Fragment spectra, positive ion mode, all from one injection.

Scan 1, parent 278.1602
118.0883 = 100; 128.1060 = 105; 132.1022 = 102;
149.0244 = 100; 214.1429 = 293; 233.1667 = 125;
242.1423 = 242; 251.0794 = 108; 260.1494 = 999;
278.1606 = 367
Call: Neutral losses: C6H10O4 to 132.1022. Likely formula C12H23NO6 ([M+H]+, ion C12H24NO6+). This scan alone may not settle the call. (p = 0.81). tR 0.6 min.

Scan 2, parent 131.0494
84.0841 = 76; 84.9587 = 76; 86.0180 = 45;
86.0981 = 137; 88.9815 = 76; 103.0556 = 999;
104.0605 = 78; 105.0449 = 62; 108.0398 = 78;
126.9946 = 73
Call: Neutral losses: CO to 103.0556. Low-mass fragments fit 103.0556 C8H7+. tR 0.7 min.

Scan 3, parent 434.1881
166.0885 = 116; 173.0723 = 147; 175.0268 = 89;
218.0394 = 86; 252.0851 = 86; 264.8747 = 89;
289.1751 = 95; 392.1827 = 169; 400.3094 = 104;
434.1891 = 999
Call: Tentative composition C25H28N3O2S+. This scan alone may not settle the call. tR 0.7 min.

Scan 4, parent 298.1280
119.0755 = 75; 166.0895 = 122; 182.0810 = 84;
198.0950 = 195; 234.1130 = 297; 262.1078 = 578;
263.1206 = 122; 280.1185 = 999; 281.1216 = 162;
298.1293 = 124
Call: Neutral losses: H2O to 280.1185, 2 H2O to 262.1078, CH2O2 + H2O to 234.1130. Fragments: 280.1185 C14H18NO5+, 262.1078 C14H16NO4+, 234.1130 C13H16NO3+, 182.0810 C9H12NO3+. Likely formula C14H19NO6 ([M+H]+, ion C14H20NO6+). (p = 0.81). tR 0.8 min.

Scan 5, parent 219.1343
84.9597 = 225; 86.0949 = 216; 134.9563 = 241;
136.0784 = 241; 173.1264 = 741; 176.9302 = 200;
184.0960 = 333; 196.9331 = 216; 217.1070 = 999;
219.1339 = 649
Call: Tentative composition C9H19N2O4+. tR 0.8 min.

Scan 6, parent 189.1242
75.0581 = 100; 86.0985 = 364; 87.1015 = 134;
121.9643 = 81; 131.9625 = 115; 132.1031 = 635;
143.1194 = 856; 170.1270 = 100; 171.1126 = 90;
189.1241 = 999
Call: Neutral losses: CH2O2 to 143.1194. Likely formula C8H16N2O3 ([M+H]+, ion C8H17N2O3+). Likely class: Carboxylic acids and derivatives. This scan alone may not settle the call. (p = 0.93). tR 0.9 min.
Chance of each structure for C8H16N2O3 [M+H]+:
Gly-Ile, CCC(C)C(NC(=O)CN)C(=O)O (0.15)
not listed (0.85)

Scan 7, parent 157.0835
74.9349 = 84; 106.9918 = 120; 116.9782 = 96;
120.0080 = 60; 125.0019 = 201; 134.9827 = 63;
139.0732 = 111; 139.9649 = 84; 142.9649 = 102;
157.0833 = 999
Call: Neutral losses: H2O to 139.0732. Tentative composition C6H14NaO3+. The call may need more than this one scan. tR 1.3 min.

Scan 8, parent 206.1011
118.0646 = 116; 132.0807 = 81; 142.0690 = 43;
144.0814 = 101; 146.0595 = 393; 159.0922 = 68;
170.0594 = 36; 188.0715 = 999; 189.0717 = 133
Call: Low-mass fragments fit 144.0814 C10H10N+, 132.0807 C9H10N+. tR 1.5 min.

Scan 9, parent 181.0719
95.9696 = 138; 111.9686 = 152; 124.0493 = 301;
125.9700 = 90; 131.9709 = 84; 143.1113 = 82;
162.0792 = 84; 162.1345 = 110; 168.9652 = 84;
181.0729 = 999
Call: Composition C7H9N4O2+; not identified further. This scan alone may not settle the call. tR 1.6 min.

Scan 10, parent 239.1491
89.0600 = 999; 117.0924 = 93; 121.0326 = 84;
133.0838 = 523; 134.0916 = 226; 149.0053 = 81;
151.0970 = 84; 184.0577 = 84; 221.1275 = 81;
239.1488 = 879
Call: Fragment formulas: 151.0970 C6H15O4+, 117.0924 C6H13O2+, 89.0600 C4H9O2+. Tentatively pentaethylene glycol, OCCOCCOCCOCCOCCO or a related isomer (C10H22O6, [M+H]+). (p = 0.63). tR 1.8 min.
Chance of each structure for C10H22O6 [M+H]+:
pentaethylene glycol, OCCOCCOCCOCCOCCO (0.44)
not listed (0.56)

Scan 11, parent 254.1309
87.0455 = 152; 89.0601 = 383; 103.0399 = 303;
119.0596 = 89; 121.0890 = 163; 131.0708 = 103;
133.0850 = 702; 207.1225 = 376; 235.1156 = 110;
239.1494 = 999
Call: Unassigned. tR 1.8 min.

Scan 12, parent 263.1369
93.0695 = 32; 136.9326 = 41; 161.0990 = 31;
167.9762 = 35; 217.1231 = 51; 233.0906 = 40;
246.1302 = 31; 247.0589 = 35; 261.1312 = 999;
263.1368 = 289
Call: Tentative composition C12H20N2NaO3+. Another ion of the same compound would help confirm this. tR 1.8 min.

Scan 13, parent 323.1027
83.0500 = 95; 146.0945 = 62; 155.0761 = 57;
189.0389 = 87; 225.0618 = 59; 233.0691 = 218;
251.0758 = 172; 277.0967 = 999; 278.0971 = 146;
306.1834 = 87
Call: Assigned ions: 277.0967 C17H13N2O2+, 83.0500 C5H7O+. Tentative composition C18H15N2O4+. (p = 0.59). tR 1.8 min.

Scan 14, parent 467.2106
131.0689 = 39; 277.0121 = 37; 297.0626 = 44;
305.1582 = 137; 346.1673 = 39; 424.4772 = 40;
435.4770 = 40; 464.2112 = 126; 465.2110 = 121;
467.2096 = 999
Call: Neutral losses: C6H10O5 to 305.1582. Tentative composition C18H36NaO12+. Another ion of the same compound would help confirm this. tR 2.0 min.

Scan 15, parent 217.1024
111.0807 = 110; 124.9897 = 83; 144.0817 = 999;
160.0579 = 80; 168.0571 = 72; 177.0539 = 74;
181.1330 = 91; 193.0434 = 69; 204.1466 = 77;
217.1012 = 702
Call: No confident match or formula. tR 2.1 min.

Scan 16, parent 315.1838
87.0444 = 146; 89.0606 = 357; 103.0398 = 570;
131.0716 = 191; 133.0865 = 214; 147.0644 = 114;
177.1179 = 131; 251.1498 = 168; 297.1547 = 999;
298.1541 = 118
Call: Reads as magnesium adduct ion (MgC15H31O3S+). (p = 0.50). tR 2.2 min.

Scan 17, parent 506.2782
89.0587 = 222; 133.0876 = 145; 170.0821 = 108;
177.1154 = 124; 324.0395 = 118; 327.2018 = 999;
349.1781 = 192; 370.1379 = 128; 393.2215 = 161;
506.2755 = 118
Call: Tentative composition C20H44NO13+. This scan alone may not settle the call. tR 2.2 min.

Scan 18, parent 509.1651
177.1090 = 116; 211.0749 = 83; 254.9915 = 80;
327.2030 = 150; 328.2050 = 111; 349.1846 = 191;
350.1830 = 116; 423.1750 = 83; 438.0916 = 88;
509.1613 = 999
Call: Tentative composition C22H30NaO12+. This scan alone may not settle the call. tR 2.3 min.

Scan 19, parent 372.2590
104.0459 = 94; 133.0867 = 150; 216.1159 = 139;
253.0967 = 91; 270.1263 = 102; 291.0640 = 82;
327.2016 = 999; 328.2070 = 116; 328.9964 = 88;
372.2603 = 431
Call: Neutral losses: C2H7N to 327.2016. tR 2.3 min.

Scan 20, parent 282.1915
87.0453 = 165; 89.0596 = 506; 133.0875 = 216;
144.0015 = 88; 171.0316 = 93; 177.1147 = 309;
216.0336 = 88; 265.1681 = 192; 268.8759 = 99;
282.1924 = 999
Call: Composition C12H28NO6+; not identified further. This scan alone may not settle the call. tR 2.4 min.

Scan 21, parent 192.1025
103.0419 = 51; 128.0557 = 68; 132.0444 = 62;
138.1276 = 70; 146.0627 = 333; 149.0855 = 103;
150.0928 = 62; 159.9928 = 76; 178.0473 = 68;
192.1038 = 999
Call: Neutral losses: C2H2O to 150.0928. Composition C11H14NO2+; not identified further. This scan alone may not settle the call. tR 2.4 min.

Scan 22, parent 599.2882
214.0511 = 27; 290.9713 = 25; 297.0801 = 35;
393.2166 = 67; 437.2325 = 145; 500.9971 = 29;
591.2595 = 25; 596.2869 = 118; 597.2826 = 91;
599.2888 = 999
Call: Composition C24H48NaO15+; not identified further. Another ion of the same compound would help confirm this. tR 2.4 min.

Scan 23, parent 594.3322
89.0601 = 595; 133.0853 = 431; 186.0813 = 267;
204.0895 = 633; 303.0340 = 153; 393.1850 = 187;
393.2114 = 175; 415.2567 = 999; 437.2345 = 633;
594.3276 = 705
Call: Low-mass fragments fit 89.0601 C4H9O2+. tR 2.5 min.

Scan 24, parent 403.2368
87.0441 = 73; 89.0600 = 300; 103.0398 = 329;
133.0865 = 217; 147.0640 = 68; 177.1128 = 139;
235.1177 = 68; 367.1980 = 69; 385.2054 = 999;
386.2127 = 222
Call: Reads as magnesium adduct ion (MgC14H36N4O6Na+). (p = 0.73). tR 2.5 min.

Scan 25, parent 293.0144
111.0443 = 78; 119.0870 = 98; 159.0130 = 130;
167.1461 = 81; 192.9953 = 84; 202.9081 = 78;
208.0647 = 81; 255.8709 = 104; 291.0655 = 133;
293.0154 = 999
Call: Composition C9H10N4NaO2S2+; not identified further. Another ion of the same compound would help confirm this. tR 2.5 min.

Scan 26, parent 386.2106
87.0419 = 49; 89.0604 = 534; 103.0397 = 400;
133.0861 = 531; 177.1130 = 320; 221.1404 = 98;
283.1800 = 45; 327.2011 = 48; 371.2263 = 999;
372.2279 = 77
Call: Reads as magnesium adduct ion (MgC13H34N2O9+). (p = 0.74). tR 2.5 min.

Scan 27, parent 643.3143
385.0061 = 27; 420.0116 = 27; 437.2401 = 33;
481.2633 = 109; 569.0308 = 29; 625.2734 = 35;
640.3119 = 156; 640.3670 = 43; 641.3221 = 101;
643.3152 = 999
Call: Neutral losses: C6H10O5 to 481.2633. Tentative composition C26H52NaO16+. This scan alone may not settle the call. tR 2.6 min.

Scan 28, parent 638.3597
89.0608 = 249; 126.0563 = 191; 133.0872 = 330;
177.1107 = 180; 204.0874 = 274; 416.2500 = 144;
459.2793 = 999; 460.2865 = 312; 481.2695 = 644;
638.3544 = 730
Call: Low-mass fragments fit 126.0563 C6H8NO2+, 89.0608 C4H9O2+. tR 2.6 min.

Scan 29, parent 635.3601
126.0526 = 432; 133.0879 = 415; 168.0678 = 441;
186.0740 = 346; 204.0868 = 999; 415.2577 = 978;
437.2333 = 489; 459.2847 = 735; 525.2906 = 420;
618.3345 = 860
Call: Neutral losses: NH3 to 618.3345. Main product ions: 618.3345 C27H48N5O11+, 204.0868 C8H14NO5+, 186.0740 C3H12N3O6+. Tentative composition C27H51N6O11+. (p = 0.53). tR 2.6 min.

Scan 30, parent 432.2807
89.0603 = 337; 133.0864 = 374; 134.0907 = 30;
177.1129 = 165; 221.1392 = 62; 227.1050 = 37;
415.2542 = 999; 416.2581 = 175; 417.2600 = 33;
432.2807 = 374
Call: Neutral losses: NH3 to 415.2542. Main product ions: 415.2542 C18H39O10+, 89.0603 C4H9O2+. [M+NH4]+ of C18H38O10, probably Nonaethylene glycol, OCCOCCOCCOCCOCCOCCOCCOCCOCCO. Likely class: Organooxygen compounds. (p = 0.87). tR 2.6 min.
Chance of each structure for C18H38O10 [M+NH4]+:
Nonaethylene glycol, OCCOCCOCCOCCOCCOCCOCCOCCOCCO (0.87)
not listed (0.13)

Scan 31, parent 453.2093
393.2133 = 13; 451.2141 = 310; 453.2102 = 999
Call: Composition C18H38KO10+; not identified further. Another ion of the same compound would help confirm this. tR 2.6 min.

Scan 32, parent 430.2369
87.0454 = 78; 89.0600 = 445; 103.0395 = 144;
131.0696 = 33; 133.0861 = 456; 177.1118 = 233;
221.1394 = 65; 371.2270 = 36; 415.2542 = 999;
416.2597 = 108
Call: Low-mass fragments fit 103.0395 C4H7O3+, 89.0600 C4H9O2+, 87.0454 C4H7O2+. tR 2.7 min.

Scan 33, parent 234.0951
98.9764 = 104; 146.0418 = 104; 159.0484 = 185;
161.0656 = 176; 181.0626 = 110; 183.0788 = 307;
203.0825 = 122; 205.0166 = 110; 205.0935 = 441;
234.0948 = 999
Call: Unknown. tR 2.7 min.

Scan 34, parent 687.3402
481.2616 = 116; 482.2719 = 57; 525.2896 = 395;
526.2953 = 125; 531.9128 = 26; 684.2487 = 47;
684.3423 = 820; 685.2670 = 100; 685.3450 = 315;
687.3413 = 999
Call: Neutral losses: C6H10O5 to 525.2896. Tentative composition C28H56NaO17+. This scan alone may not settle the call. tR 2.7 min.

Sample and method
Organism or sample type: Homo sapiens
Acquired on: maXis
Study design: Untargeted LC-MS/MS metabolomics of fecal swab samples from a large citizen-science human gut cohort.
Clinical group: unhealthy (not otherwise specified)
Material: feces
Extract: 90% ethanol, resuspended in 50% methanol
Dataset: AmericanGut3K dataset
Accession: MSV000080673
